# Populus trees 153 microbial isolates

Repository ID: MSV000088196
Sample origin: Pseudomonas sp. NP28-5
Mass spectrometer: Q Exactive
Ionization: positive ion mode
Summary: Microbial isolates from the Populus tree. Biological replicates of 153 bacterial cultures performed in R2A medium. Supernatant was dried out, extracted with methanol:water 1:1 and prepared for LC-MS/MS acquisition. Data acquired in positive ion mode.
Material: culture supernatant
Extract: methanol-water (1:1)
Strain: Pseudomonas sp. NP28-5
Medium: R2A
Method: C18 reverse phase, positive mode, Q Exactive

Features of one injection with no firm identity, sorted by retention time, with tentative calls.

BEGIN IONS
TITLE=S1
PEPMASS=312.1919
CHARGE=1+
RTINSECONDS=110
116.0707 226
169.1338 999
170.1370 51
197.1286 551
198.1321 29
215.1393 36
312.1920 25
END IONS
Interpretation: Tentatively Pro-Val-Pro, CC(C)C(NC(=O)C1CCCN1)C(=O)N1CCCC1C(=O)O or a related isomer (C15H25N3O4, [M+H]+). Class: Carboxylic acids and derivatives. Confidence 0.52.
Peaks: 116.0707: C5H10NO2+; 169.1338: C9H17N2O+; 197.1286: C10H17N2O2+; 312.1920: precursor
Structure candidates for C15H25N3O4 [M+H]+, most likely first: Pro-Val-Pro, CC(C)C(NC(=O)C1CCCN1)C(=O)N1CCCC1C(=O)O 30%; Val-pro-pro, CC(C)C(N)C(=O)N1CCCC1C(=O)N1CCCC1C(=O)O 11%; not listed 59%

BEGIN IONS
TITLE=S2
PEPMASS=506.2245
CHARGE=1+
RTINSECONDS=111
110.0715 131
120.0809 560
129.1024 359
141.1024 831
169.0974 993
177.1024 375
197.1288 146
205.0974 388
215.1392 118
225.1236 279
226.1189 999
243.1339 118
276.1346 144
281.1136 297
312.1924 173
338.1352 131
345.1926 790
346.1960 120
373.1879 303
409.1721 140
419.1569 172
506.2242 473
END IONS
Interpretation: C23H32N5O8+; most likely C23H31N5O8 as [M+H]+. No structure assigned. Confidence 0.71.
Peaks: 110.0715: C5H8N3+; 120.0809: C8H10N+; 141.1024: C7H13N2O+; 169.0974: C8H13N2O2+; 177.1024: C10H13N2O+; 197.1288: C10H17N2O2+; 205.0974: C11H13N2O2+; 215.1392: C10H19N2O3+; 225.1236: C11H17N2O3+; 226.1189: C10H16N3O3+; 243.1339: C11H19N2O4+; 276.1346: C14H18N3O3+; 281.1136: C13H17N2O5+; 312.1924: C15H26N3O4+; 338.1352: C15H20N3O6+; 345.1926: C18H25N4O3+; 373.1879: C19H25N4O4+; 409.1721: C18H25N4O7+ loss of C5H7NO; 419.1569: C19H23N4O7+ loss of C4H9NO; 506.2242: precursor

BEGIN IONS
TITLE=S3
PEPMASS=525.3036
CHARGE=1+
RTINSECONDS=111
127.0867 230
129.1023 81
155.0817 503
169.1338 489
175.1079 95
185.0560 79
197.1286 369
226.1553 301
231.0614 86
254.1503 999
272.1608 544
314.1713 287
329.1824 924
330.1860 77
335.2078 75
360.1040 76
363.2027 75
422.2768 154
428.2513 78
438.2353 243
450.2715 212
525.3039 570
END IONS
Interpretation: C24H41N6O7+; most likely C24H40N6O7 as [M+H]+. No structure assigned. Class: Polypeptides. Confidence 0.89.
Peaks: 127.0867: C6H11N2O+; 155.0817: C7H11N2O2+; 169.1338: C9H17N2O+; 175.1079: C7H15N2O3+; 185.0560: C7H9N2O4+; 197.1286: C10H17N2O2+; 226.1553: C11H20N3O2+; 231.0614: C8H11N2O6+; 254.1503: C12H20N3O3+; 272.1608: C12H22N3O4+; 314.1713: C14H24N3O5+; 329.1824: C14H25N4O5+; 363.2027: C18H27N4O4+; 422.2768: C21H36N5O4+; 428.2513: C19H34N5O6+ loss of C5H7NO; 438.2353: C20H32N5O6+ loss of C4H9NO; 450.2715: C22H36N5O5+ loss of C2H5NO2; 525.3039: precursor
Structure candidates for C24H40N6O7 [M+H]+, most likely first: CC(C)C(NC(=O)C1CCCN1)C(=O)NCC(=O)N1CCCC1C(=O)NC(C(=O)NCC(=O)O)C(C)C (in silico) 21%; not listed 79%

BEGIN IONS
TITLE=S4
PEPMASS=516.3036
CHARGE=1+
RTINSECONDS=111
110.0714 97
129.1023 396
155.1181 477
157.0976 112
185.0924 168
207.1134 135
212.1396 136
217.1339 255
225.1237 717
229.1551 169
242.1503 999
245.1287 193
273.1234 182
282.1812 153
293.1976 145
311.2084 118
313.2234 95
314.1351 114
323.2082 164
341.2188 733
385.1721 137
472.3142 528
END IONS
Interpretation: Losses from the precursor: CO2 to 472.3142. Small ions: 157.0976 C7H13N2O2+, 155.1181 C8H15N2O+, 110.0714 C5H8N3+. Ranked ion formulas (unconfirmed): C23H42N5O8+ (score 0.30, explains 100%).

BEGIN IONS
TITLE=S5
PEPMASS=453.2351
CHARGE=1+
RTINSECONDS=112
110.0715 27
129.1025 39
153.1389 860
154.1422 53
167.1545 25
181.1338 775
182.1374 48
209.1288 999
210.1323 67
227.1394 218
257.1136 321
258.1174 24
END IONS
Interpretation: C21H33N4O7+; most likely C21H32N4O7 as [M+H]+. No structure assigned. Confidence 0.86.
Peaks: 153.1389: C9H17N2+; 181.1338: C10H17N2O+; 209.1288: C11H17N2O2+; 227.1394: C11H19N2O3+; 257.1136: C11H17N2O5+

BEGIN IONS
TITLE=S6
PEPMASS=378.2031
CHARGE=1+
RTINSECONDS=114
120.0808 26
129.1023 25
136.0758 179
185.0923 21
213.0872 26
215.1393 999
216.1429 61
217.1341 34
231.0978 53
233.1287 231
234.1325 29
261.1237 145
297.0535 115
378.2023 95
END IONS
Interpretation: Likely Tyr-Pro-Val, CC(C)C(NC(=O)C1CCCN1C(=O)C(N)Cc1ccc(O)cc1)C(=O)O or a close isomer (C19H27N3O5, [M+H]+). Class: Carboxylic acids and derivatives. Confidence 0.73.
Peaks: 136.0758: C8H10NO+; 215.1393: C10H19N2O3+; 231.0978: C9H15N2O5+; 233.1287: C13H17N2O2+; 261.1237: C14H17N2O3+; 378.2023: precursor
Structure candidates for C19H27N3O5 [M+H]+, most likely first: Tyr-Pro-Val, CC(C)C(NC(=O)C1CCCN1C(=O)C(N)Cc1ccc(O)cc1)C(=O)O 73%; not listed 27%

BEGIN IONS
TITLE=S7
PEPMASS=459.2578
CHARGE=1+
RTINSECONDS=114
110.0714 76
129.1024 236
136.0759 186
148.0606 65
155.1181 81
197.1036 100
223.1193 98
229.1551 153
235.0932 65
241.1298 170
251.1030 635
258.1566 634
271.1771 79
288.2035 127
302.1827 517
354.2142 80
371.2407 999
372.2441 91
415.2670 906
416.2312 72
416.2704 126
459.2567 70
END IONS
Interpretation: Losses from the precursor: CO2 to 415.2670. Small ions: 155.1181 C8H15N2O+, 148.0606 C5H10NO4+, 136.0759 C8H10NO+, 110.0714 C5H8N3+. Often a marker: 136.0759 (tyrosine immonium); isomers are possible.

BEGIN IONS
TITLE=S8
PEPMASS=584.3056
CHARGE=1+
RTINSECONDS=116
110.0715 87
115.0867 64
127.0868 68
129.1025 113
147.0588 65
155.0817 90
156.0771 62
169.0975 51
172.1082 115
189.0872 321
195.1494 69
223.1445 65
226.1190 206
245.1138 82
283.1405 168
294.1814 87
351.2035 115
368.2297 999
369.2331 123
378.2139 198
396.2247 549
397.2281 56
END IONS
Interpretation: Small ions: 172.1082 C7H14N3O2+, 169.0975 C8H13N2O2+, 156.0771 C6H10N3O2+, 155.0817 C7H11N2O2+, 127.0868 C6H11N2O+, 115.0867 C5H11N2O+, 110.0715 C5H8N3+. Ranked ion formulas (unconfirmed): C25H42N7O9+ (score 0.16, explains 97%).

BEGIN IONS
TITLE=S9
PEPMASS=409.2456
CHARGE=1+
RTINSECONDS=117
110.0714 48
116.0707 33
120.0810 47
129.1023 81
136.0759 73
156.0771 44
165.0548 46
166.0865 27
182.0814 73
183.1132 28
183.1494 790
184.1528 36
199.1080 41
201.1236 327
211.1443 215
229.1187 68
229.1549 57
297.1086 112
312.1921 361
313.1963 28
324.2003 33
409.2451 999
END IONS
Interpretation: C20H33N4O5+; most likely C20H32N4O5 as [M+H]+. No structure assigned. Confidence 0.80.
Peaks: 110.0714: C5H8N3+; 116.0707: C5H10NO2+; 120.0810: C8H10N+; 136.0759: C8H10NO+; 156.0771: C6H10N3O2+; 165.0548: C9H9O3+; 182.0814: C9H12NO3+; 183.1494: C10H19N2O+; 199.1080: C9H15N2O3+; 201.1236: C9H17N2O3+; 211.1443: C11H19N2O2+; 229.1187: C10H17N2O4+; 229.1549: C11H21N2O3+; 312.1921: C15H26N3O4+ loss of C5H7NO; 409.2451: precursor

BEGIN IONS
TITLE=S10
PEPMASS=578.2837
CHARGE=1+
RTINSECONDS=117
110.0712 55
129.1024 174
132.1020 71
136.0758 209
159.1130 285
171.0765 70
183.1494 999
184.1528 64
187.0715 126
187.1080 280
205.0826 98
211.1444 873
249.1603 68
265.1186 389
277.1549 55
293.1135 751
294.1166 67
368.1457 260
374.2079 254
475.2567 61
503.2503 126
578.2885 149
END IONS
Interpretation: Losses from the precursor: C2H5NO2 to 503.2503. Small ions: 171.0765 C7H11N2O3+, 159.1130 C7H15N2O2+, 136.0758 C8H10NO+, 132.1020 C6H14NO2+, 110.0712 C5H8N3+. Often a marker: 136.0758 (tyrosine immonium); isomers are possible.

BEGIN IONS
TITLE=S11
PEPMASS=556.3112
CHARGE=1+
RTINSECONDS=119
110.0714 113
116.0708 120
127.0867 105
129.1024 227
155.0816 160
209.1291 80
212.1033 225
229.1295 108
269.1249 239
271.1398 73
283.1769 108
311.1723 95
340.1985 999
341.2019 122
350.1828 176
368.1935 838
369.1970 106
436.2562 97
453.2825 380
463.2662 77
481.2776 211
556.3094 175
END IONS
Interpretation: Losses from the precursor: C2H5NO2 to 481.2776. Small ions: 155.0816 C7H11N2O2+, 127.0867 C6H11N2O+, 116.0708 C5H10NO2+, 110.0714 C5H8N3+.

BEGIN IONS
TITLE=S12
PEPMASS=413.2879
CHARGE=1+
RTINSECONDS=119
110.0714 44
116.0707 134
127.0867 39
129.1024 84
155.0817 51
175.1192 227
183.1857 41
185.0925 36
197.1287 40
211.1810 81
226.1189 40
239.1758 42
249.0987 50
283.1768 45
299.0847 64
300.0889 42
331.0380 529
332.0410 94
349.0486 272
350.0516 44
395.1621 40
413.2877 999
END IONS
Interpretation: The ion is C19H37N6O4+. This scan alone may not settle the call.

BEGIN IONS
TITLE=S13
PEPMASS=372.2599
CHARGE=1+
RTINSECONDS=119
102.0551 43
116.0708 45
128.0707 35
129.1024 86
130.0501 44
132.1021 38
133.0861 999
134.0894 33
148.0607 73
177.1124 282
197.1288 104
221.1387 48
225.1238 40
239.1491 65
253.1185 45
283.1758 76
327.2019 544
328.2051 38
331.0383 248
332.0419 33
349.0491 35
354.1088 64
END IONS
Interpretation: Ion formula probably C16H38NO8+. Confidence 0.57.
Peaks: 133.0861: C6H13O3+; 177.1124: C8H17O4+; 239.1491: C10H23O6+; 283.1758: C12H27O7+ loss of C4H11NO; 327.2019: C14H31O8+ loss of C2H7N
Structure candidates for C16H34O8 [M+NH4]+, most likely first: CCOCCOCCOCCOCCOCCOCCOCCO 28%; CCC(O)COCCOCCOCCOCCOCCOCCO 5%; not listed 67%

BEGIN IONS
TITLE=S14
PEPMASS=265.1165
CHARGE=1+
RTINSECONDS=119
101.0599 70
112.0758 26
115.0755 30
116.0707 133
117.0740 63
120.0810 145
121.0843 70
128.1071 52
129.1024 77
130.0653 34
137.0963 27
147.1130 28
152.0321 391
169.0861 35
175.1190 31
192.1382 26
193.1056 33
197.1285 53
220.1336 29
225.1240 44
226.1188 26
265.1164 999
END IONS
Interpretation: Ion formula probably C11H18N2NaO4+. Confidence 0.64.
Peaks: 101.0599: C5H9O2+; 112.0758: C6H10NO+; 115.0755: C6H11O2+; 116.0707: C5H10NO2+; 120.0810: C8H10N+; 128.1071: C7H14NO+; 130.0653: C9H8N+; 137.0963: C9H13O+; 147.1130: C6H15N2O2+; 152.0321: C5H7NNaO3+; 169.0861: C9H13O3+ loss of C2H5N2NaO; 197.1285: C10H17N2O2+ loss of CHNaO2; 225.1240: C11H17N2O3+ loss of HNaO; 265.1164: precursor

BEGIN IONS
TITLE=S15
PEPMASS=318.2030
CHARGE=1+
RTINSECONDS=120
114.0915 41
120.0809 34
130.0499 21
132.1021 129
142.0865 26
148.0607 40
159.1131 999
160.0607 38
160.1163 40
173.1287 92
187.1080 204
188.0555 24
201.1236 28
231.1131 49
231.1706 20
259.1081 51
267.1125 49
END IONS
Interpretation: C14H28N3O5+; most likely C14H27N3O5 as [M+H]+. No structure assigned. Class: Carboxylic acids and derivatives. Confidence 0.97.
Peaks: 114.0915: C6H12NO+; 132.1021: C6H14NO2+; 148.0607: C5H10NO4+; 159.1131: C7H15N2O2+; 173.1287: C8H17N2O2+; 187.1080: C8H15N2O3+
Structure candidates for C14H27N3O5 [M+H]+, most likely first: Ser-Val-Leu, CC(C)CC(NC(=O)C(NC(=O)C(N)CO)C(C)C)C(=O)O 25%; Ser-Val-Ile, CCC(C)C(NC(=O)C(NC(=O)C(N)CO)C(C)C)C(=O)O 12%; not listed 63%

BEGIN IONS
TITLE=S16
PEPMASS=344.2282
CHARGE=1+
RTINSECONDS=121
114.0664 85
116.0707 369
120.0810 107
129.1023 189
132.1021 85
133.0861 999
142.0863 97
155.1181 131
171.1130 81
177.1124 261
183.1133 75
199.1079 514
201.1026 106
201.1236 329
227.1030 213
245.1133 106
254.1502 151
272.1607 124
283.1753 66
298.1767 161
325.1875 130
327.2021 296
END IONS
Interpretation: Ion formula probably C14H34NO8+. This ion alone may not settle the call.

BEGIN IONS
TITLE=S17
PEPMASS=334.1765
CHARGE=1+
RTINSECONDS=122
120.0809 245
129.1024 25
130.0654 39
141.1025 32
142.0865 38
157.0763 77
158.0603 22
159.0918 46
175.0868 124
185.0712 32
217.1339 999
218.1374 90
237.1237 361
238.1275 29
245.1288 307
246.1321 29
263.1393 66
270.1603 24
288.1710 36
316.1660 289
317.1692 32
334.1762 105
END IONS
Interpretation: Tentatively Pro-Phe-Ala, CC(NC(=O)C(Cc1ccccc1)NC(=O)C1CCCN1)C(=O)O or a related isomer (C17H23N3O4, [M+H]+). Class: Polypeptides. Confidence 0.52.
Peaks: 120.0809: C8H10N+; 157.0763: C10H9N2+; 159.0918: C10H11N2+; 175.0868: C10H11N2O+; 217.1339: C13H17N2O+; 237.1237: C12H17N2O3+ loss of C5H7NO; 245.1288: C14H17N2O2+ loss of C3H7NO2; 263.1393: C14H19N2O3+ loss of C3H5NO; 316.1660: C17H22N3O3+ loss of H2O; 334.1762: precursor
Structure candidates for C17H23N3O4 [M+H]+, most likely first: Pro-Phe-Ala, CC(NC(=O)C(Cc1ccccc1)NC(=O)C1CCCN1)C(=O)O 37%; not listed 63%

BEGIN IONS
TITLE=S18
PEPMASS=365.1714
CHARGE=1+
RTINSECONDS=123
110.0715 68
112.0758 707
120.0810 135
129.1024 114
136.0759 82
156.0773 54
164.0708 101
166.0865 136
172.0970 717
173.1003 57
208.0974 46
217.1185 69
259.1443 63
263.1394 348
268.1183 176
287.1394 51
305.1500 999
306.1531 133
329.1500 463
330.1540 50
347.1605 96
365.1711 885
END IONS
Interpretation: Ion formula probably C18H25N2O6+. This scan alone may not settle the call. Confidence 0.74.
Peaks: 112.0758: C6H10NO+; 120.0810: C8H10N+; 136.0759: C8H10NO+; 164.0708: C9H10NO2+; 166.0865: C9H12NO2+; 172.0970: C8H14NO3+; 208.0974: C11H14NO3+; 217.1185: C9H17N2O4+; 259.1443: C15H19N2O2+; 263.1394: C14H19N2O3+; 268.1183: C13H18NO5+ loss of C5H7NO; 287.1394: C16H19N2O3+ loss of C2H6O3; 305.1500: C16H21N2O4+ loss of C2H4O2; 329.1500: C18H21N2O4+ loss of 2 H2O; 347.1605: C18H23N2O5+ loss of H2O; 365.1711: precursor

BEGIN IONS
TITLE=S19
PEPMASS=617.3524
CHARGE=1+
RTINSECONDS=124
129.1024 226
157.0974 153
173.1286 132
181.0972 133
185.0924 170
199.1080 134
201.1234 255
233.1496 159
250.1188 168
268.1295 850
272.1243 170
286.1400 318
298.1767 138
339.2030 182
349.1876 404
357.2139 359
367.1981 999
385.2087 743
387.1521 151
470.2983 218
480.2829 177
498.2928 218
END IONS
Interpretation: Small ions: 173.1286 C8H17N2O2+, 157.0974 C7H13N2O2+. Ranked ion formulas (unconfirmed): C27H49N6O10+ (score 0.24, explains 100%).

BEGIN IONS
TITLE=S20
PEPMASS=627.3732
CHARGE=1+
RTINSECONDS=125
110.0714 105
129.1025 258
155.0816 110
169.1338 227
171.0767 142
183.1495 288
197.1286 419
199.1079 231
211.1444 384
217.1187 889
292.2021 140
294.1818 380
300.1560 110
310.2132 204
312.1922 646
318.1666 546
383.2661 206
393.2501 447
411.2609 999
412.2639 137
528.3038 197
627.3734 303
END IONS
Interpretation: Tentatively CCC(C)C(NC(=O)C1CCCN1C(=O)C(N)C(C)C)C(=O)NC(C(=O)N1CCCC1C(=O)NC(C(=O)O)C(C)O)C(C)O or a related isomer (C29H50N6O9, [M+H]+). Class: Polypeptides. Confidence 0.52.
Peaks: 110.0714: C5H8N3+; 155.0816: C7H11N2O2+; 169.1338: C9H17N2O+; 171.0767: C7H11N2O3+; 183.1495: C10H19N2O+; 197.1286: C10H17N2O2+; 199.1079: C9H15N2O3+; 211.1444: C11H19N2O2+; 217.1187: C9H17N2O4+; 292.2021: C16H26N3O2+; 294.1818: C15H24N3O3+; 300.1560: C13H22N3O5+; 310.2132: C16H28N3O3+; 312.1922: C15H26N3O4+; 318.1666: C13H24N3O6+; 383.2661: C19H35N4O4+; 528.3038: C24H42N5O8+ loss of C5H9NO; 627.3734: precursor
Structure candidates for C29H50N6O9 [M+H]+, most likely first: CCC(C)C(NC(=O)C1CCCN1C(=O)C(N)C(C)C)C(=O)NC(C(=O)N1CCCC1C(=O)NC(C(=O)O)C(C)O)C(C)O 38%; CC(C)CC(NC(=O)C1CCCN1C(=O)C(N)C(C)C)C(=O)NC(C(=O)N1CCCC1C(=O)NC(C(=O)O)C(C)O)C(C)O (in silico) 4%; not listed 58%

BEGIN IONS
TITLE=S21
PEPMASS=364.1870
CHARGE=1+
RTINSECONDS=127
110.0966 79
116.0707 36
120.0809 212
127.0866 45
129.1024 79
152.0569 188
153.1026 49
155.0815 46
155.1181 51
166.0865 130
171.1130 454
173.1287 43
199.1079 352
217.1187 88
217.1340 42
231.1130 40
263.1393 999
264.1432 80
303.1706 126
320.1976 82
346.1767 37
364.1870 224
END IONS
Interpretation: Likely Thr-Pro-Phe, CC(O)C(N)C(=O)N1CCCC1C(=O)NC(Cc1ccccc1)C(=O)O or a close isomer (C18H25N3O5, [M+H]+). Class: Polypeptides. Confidence 0.73.
Peaks: 110.0966: C7H12N+; 120.0809: C8H10N+; 127.0866: C6H11N2O+; 153.1026: C8H13N2O+; 155.0815: C7H11N2O2+; 155.1181: C8H15N2O+; 166.0865: C9H12NO2+; 171.1130: C8H15N2O2+; 173.1287: C8H17N2O2+; 199.1079: C9H15N2O3+; 217.1187: C9H17N2O4+; 217.1340: C13H17N2O+; 263.1393: C14H19N2O3+; 303.1706: C17H23N2O3+ loss of CH3NO2; 320.1976: C17H26N3O3+ loss of CO2; 364.1870: precursor
Structure candidates for C18H25N3O5 [M+H]+, most likely first: Thr-Pro-Phe, CC(O)C(N)C(=O)N1CCCC1C(=O)NC(Cc1ccccc1)C(=O)O 73%; not listed 27%

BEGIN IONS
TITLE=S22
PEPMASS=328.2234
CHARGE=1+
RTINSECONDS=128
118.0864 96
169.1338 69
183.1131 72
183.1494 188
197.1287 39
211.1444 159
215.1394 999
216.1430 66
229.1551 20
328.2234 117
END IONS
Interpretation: Tentatively CCC(C)C(NC(=O)C1CCCN1C(=O)C(N)C(C)C)C(=O)O or a related isomer (C16H29N3O4, [M+H]+). Confidence 0.52.
Peaks: 118.0864: C5H12NO2+; 169.1338: C9H17N2O+; 183.1131: C9H15N2O2+; 183.1494: C10H19N2O+; 211.1444: C11H19N2O2+; 215.1394: C10H19N2O3+; 328.2234: precursor
Structure candidates for C16H29N3O4 [M+H]+, most likely first: Ile-Pro-Val, CCC(C)C(N)C(=O)N1CCCC1C(=O)NC(C(=O)O)C(C)C 28%; Leu-Pro-Val, CC(C)CC(N)C(=O)N1CCCC1C(=O)NC(C(=O)O)C(C)C 14%; Diprotin B, CC(C)CC(NC(=O)C1CCCN1C(=O)C(N)C(C)C)C(=O)O 8%; CCC(C)C(NC(=O)C1CCCN1C(=O)C(N)C(C)C)C(=O)O 6%; not listed 44%
